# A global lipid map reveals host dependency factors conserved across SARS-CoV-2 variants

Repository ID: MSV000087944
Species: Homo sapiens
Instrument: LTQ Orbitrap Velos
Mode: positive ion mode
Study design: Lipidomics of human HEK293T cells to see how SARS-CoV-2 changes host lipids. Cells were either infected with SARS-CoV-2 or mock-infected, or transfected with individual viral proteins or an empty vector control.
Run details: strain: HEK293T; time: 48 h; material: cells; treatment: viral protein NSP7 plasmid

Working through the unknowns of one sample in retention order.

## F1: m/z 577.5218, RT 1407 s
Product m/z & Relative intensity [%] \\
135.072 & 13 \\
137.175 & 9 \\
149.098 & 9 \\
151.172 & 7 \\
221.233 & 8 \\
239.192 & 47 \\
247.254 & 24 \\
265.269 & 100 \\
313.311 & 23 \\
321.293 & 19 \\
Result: Best ion formula, uncertain: C37H69O4+. Some main peaks are unassigned, so the spectrum may be mixed.

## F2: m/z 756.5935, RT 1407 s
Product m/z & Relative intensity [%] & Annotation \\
337.266 & 4 &  \\
364.272 & 46 &  \\
365.308 & 35 & C23H41O3+ \\
367.315 & 5 &  \\
390.258 & 14 &  \\
392.281 & 100 & C23H38NO4+ \\
393.322 & 22 &  \\
420.306 & 19 &  \\
712.442 & 7 &  \\
738.568 & 25 &  \\
Result: Best ion formula, uncertain: C43H83NO7P+. Confidence 0.81.

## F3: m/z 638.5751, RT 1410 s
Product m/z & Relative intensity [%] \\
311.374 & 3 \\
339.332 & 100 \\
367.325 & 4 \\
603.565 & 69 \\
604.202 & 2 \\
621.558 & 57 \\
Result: Best ion formula, uncertain: C39H76NO5+. A better scan would help confirm this. Some main peaks are unassigned, so the spectrum may be mixed.

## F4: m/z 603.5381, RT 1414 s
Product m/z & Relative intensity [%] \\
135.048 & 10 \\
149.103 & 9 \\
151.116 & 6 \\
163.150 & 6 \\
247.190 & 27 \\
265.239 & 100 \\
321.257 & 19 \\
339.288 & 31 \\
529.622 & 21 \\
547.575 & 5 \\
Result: Best ion formula, uncertain: C39H71O4+. Some main peaks are unassigned, so the spectrum may be mixed.

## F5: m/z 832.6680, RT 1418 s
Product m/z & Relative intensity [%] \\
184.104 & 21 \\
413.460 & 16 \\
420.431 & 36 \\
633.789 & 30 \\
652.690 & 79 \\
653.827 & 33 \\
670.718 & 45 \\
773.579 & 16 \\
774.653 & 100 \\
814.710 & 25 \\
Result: Best ion formula, uncertain: C48H91NNaO8+. This ion alone may not settle the call.

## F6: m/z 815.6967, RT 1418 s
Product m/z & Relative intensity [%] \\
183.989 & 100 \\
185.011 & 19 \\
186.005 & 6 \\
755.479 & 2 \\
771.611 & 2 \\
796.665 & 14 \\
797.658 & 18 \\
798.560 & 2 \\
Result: Best ion formula, uncertain: C47H94N2O6P+. The selected precursor is its M+2 isotope peak.

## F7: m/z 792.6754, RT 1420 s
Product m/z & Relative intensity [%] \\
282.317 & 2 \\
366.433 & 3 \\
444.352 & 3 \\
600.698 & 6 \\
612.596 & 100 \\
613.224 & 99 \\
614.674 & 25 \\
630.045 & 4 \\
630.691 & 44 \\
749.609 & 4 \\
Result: Ion formula C48H90NO7+; adduct and structure open. A better scan would help confirm this.

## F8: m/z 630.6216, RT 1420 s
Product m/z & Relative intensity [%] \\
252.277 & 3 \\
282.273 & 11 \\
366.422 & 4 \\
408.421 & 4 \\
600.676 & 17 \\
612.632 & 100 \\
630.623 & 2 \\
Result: Ion formula C42H80NO2+; adduct and structure open. A better scan would help confirm this. Some main peaks are unassigned, so the spectrum may be mixed.

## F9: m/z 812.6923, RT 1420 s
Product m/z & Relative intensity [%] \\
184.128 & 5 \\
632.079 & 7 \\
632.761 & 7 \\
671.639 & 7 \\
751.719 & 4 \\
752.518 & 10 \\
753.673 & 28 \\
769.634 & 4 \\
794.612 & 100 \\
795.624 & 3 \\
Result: Best ion formula, uncertain: C48H92NO8+. The selected precursor is its M+2 isotope peak.

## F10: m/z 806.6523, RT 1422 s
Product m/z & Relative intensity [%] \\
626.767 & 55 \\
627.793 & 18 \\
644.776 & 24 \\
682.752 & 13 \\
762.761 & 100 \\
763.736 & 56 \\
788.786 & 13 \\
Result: Best ion formula, uncertain: C46H89NNaO8+. This ion alone may not settle the call.

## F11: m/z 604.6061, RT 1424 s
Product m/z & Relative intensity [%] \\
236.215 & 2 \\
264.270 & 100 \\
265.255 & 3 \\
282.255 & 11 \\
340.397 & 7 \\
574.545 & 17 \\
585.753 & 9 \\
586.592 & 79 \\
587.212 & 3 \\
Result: Best ion formula, uncertain: C40H78NO2+. A better scan would help confirm this.

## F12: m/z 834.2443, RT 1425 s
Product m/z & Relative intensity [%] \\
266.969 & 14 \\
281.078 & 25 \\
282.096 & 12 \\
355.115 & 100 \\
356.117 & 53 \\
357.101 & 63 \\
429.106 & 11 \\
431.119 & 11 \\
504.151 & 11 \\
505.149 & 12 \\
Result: Likely siloxane background ion. A better scan would help confirm this. Confidence 0.93.

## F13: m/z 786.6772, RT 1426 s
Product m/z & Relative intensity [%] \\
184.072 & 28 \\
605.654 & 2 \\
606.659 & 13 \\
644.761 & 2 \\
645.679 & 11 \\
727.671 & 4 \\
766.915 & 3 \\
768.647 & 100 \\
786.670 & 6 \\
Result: Best ion formula, uncertain: C46H90NO8+. The selected precursor is its M+2 isotope peak.

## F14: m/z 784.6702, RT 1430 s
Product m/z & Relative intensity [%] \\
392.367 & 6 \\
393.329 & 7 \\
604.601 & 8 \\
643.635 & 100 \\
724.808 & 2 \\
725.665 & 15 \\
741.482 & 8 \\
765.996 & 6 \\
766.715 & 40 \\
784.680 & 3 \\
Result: Best ion formula, uncertain: C46H90NO8+.

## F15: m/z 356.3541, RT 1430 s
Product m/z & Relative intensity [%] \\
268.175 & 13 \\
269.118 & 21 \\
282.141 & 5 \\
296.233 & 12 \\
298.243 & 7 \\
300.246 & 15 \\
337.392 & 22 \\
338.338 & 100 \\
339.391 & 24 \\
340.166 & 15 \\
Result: Best ion formula, uncertain: C22H46NO2+. Some main peaks are unassigned, so the spectrum may be mixed.

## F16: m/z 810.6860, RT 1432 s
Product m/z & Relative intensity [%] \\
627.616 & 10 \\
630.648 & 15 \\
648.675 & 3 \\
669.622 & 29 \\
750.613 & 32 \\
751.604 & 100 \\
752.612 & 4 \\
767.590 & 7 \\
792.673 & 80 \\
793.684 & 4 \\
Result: Best ion formula, uncertain: C48H92NO8+. A better scan would help confirm this.

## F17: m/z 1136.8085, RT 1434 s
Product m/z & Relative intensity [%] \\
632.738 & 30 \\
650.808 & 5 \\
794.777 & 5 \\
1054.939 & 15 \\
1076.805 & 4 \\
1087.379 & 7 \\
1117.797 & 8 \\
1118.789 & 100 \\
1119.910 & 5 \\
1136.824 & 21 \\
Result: Best ion formula, uncertain: C60H114NO18+.

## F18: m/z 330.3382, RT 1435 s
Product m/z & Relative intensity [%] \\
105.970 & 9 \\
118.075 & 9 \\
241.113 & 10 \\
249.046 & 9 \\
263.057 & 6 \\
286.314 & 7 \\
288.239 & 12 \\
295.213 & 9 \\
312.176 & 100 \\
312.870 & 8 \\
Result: Best ion formula, uncertain: C20H44NO2+. Some main peaks are unassigned, so the spectrum may be mixed.

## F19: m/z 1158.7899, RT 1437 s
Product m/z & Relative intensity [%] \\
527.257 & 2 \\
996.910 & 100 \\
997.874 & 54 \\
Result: Best ion formula, uncertain: C60H113NNaO18+. This ion alone may not settle the call.

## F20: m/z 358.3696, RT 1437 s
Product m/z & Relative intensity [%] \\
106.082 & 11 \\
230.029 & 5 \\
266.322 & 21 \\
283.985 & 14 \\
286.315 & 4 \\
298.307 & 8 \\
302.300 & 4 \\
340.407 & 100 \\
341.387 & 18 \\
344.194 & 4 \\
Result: Best ion formula, uncertain: C22H48NO2+.

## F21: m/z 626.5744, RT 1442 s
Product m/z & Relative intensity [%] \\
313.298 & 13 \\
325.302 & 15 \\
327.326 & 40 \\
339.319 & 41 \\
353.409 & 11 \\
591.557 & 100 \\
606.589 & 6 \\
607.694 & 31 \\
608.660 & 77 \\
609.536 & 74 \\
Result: Best ion formula, uncertain: C38H76NO5+.

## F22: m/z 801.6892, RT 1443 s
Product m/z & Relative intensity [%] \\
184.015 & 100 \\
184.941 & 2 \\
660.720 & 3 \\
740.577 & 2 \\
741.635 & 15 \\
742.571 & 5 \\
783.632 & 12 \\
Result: Ion formula C46H94N2O6P+; adduct and structure open. A better scan would help confirm this.

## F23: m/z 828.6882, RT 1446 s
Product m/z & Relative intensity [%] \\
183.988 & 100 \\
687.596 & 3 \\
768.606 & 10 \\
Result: Best ion formula, uncertain: C48H95NO7P+. A better scan would help confirm this.

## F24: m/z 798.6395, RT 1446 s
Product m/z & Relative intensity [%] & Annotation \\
146.983 & 55 & C2H5NaO4P+ \\
184.075 & 2 &  \\
593.591 & 56 & C39H77O3+ \\
615.573 & 19 &  \\
739.566 & 100 & C41H81NaO7P+ (C3H9N lost) \\
798.649 & 13 &  \\
Result: Likely the lipid PC O-36:0 (C44H90NO7P, [M+Na]+). Confidence 0.76.

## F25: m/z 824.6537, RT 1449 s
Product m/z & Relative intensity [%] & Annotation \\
146.983 & 72 & C2H5NaO4P+ \\
184.074 & 6 &  \\
619.606 & 49 & C41H79O3+ \\
640.604 & 12 & C41H79NNaO2+ (C5H13O5P lost) \\
641.593 & 33 & C43H77O3+ (C3H15NNaO4P lost) \\
764.595 & 5 & C43H84NNaO6P+ (C3H8O lost) \\
765.582 & 100 & C43H83NaO7P+ (C3H9N lost) \\
824.659 & 12 & C46H92NNaO7P+ (precursor) \\
Result: Best ion formula, uncertain: C46H92NNaO7P+. Confidence 0.64.

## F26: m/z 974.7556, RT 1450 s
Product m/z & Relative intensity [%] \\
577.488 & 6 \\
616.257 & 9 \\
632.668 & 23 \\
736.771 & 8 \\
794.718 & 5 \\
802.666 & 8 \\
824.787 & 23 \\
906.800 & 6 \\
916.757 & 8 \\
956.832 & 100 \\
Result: Best ion formula, uncertain: C54H104NO13+. A better scan would help confirm this.

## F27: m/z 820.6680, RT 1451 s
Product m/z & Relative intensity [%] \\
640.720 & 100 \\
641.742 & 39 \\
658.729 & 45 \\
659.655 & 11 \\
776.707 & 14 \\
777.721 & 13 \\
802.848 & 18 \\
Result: Best ion formula, uncertain: C47H91NNaO8+. This ion alone may not settle the call.

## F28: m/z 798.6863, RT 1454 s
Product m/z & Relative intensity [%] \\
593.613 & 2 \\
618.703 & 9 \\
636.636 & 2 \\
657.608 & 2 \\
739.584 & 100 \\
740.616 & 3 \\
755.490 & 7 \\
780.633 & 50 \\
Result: Best ion formula, uncertain: C47H92NO8+. A better scan would help confirm this. Some main peaks are unassigned, so the spectrum may be mixed.

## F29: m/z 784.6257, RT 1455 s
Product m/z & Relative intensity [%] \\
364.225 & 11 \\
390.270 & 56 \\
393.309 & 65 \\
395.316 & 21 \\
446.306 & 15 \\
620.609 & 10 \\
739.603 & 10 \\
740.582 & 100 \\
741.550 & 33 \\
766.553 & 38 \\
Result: Best ion formula, uncertain: C45H87NO7P+. A better scan would help confirm this. Some main peaks are unassigned, so the spectrum may be mixed.

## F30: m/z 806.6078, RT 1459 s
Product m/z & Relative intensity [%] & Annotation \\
120.967 & 60 &  \\
145.999 & 13 & C2H6NNaO3P+ \\
164.009 & 100 & C2H8NNaO4P+ \\
184.074 & 16 &  \\
307.302 & 36 & C21H39O+ \\
495.287 & 30 & C25H45NaO6P+ \\
643.606 & 28 &  \\
665.588 & 38 & C43H78NaO3+ (C2H8NO4P lost) \\
763.565 & 100 & C43H81NaO7P+ (C2H5N lost) \\
806.596 & 41 &  \\
Result: Best ion formula, uncertain: C45H86NNaO7P+. Confidence 0.65.

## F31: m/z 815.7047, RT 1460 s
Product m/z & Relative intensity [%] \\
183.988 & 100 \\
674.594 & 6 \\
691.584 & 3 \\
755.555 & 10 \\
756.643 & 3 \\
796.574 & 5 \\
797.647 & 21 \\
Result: Best ion formula, uncertain: C47H96N2O6P+. A better scan would help confirm this.

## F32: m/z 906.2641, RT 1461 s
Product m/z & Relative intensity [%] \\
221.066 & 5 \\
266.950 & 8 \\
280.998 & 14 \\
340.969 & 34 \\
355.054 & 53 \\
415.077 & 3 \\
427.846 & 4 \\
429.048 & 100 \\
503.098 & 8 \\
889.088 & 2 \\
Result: Likely siloxane background ion. A better scan would help confirm this. Confidence 0.93.

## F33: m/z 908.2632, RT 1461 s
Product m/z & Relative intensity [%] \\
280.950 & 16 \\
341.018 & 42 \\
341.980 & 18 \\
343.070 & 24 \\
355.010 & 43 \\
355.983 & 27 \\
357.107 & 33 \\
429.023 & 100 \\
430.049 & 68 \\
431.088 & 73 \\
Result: Likely siloxane background ion. A better scan would help confirm this. Confidence 0.93.

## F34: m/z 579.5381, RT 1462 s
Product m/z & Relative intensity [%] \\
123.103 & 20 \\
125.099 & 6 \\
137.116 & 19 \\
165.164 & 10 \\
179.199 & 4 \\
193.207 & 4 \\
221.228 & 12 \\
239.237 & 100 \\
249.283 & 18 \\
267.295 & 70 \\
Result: Ion formula C37H71O4+; adduct and structure open. A better scan would help confirm this.
